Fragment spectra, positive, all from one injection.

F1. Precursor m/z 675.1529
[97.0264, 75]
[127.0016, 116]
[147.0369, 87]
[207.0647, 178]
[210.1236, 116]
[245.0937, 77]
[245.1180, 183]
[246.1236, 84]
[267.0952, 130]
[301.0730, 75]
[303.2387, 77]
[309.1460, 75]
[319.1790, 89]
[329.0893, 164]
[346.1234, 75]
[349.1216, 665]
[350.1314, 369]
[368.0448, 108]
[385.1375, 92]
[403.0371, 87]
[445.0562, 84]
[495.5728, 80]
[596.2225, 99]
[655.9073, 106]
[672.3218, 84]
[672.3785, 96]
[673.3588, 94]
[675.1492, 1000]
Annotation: Ion formula probably C29H32NaO17+. RT 177 s.
Peaks:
97.0264 C3H6NaO2+
127.0016 C5H3O4+
207.0647 C11H11O4+
245.1180 C15H17O3+
301.0730 C9H17O11+
385.1375 C23H22NaO4+
675.1492 precursor

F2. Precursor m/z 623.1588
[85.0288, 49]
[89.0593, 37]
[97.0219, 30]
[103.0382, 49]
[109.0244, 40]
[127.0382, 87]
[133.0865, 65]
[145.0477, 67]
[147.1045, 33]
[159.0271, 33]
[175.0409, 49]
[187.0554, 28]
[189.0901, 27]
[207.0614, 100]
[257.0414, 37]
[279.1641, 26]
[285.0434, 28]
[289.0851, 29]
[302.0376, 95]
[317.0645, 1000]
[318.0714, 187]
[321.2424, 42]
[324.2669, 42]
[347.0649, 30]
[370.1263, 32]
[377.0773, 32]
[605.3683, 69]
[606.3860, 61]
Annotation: [M+H]+ of C28H30O16; a weak lead is COc1cc(-c2oc3cc(O)cc(O)c3c(=O)c2OC2OC(COC(=O)CC(C)(O)CC(=O)O)C(O)C(O)C2O)ccc1O or something close to it. RT 175 s.
Candidates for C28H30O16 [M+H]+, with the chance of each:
COc1cc(-c2oc3cc(O)cc(O)c3c(=O)c2OC2OC(COC(=O)CC(C)(O)CC(=O)O)C(O)C(O)C2O)ccc1O: 53%
none of these: 47%
Peaks:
85.0288 C4H5O2+
103.0382 C4H7O3+
127.0382 C6H7O3+
133.0865 C6H13O3+
145.0477 C6H9O4+
317.0645 C16H13O7+

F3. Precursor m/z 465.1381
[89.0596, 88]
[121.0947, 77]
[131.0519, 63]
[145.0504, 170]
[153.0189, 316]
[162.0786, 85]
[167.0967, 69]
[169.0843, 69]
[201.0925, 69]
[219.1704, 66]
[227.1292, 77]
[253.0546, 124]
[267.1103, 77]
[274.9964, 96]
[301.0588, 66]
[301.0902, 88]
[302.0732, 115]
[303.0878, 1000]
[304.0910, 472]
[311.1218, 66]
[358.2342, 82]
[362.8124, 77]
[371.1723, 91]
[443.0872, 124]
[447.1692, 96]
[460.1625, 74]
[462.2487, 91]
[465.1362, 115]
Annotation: Ion formula probably C22H25O11+. Possibly formed in the source. RT 166 s.
Peaks:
89.0596 C4H9O2+
145.0504 C6H9O4+
153.0189 C7H5O4+
169.0843 C9H13O3+
227.1292 C12H19O4+
253.0546 C8H13O9+
301.0902 C13H17O8+
303.0878 C16H15O6+
465.1362 precursor

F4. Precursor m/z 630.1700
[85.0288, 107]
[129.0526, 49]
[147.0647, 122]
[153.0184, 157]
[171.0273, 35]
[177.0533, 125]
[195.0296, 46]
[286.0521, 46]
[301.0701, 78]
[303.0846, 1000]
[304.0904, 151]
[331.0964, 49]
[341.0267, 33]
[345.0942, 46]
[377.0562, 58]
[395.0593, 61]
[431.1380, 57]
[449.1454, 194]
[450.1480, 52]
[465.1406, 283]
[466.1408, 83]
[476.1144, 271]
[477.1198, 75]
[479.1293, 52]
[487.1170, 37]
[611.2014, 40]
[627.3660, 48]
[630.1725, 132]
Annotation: By mass alone: 85.0288 C4H5O2+. Candidate ion formulas, none certain: C26H32NO17+ (score 0.09, explains 97%). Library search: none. RT 166 s.

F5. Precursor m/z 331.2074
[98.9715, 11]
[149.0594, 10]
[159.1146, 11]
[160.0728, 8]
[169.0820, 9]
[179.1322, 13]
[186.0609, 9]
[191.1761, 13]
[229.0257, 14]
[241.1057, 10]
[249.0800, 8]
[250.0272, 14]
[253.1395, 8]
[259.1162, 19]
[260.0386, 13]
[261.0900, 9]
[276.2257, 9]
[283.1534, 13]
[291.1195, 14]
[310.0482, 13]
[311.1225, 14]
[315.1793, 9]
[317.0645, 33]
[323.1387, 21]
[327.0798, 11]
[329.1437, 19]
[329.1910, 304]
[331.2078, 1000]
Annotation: Ion formula probably C15H32NaO6+. This ion alone may not settle the call. RT 178 s.

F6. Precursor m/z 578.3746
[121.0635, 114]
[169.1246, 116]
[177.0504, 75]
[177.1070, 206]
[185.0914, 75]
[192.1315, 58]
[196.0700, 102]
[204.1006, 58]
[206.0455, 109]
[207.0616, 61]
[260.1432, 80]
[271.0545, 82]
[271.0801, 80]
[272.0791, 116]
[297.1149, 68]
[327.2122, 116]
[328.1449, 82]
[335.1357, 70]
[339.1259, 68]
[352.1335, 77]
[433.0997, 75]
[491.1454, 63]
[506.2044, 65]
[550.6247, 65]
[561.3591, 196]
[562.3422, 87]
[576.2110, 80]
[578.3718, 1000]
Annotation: Ion formula probably C25H56NO13+. This scan alone may not settle the call. RT 168 s.

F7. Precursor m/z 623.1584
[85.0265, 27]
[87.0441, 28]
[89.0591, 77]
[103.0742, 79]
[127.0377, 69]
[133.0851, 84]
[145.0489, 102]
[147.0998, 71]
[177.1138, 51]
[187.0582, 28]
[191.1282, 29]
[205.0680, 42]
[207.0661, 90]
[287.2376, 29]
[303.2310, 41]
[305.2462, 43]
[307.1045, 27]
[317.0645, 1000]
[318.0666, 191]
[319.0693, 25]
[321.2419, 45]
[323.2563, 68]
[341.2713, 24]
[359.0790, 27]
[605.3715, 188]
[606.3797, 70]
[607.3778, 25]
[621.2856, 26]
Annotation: Likely formula C28H30O16 ([M+H]+, ion C28H31O16+). RT 174 s.
Peaks:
89.0591 C4H9O2+
103.0742 C5H11O2+
127.0377 C6H7O3+
133.0851 C6H13O3+
145.0489 C6H9O4+
147.0998 C7H15O3+
205.0680 C8H13O6+
207.0661 C11H11O4+
317.0645 C16H13O7+

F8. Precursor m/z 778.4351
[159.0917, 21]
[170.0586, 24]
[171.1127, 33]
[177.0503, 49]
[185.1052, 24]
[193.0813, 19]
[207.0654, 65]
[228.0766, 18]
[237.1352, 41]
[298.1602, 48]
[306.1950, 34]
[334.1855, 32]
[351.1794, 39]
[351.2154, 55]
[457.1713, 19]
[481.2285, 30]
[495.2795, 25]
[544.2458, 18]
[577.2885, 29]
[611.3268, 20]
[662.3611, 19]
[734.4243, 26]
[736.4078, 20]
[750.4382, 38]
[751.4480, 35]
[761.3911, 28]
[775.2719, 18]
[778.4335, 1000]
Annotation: Neutral losses: CO to 750.4382. No formula scored well. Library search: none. RT 177 s.

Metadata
Source: Citrus sinensis
Instrument: maXis 4G
Sample metadata: extract: ethanol (100%); material: leaf
Project: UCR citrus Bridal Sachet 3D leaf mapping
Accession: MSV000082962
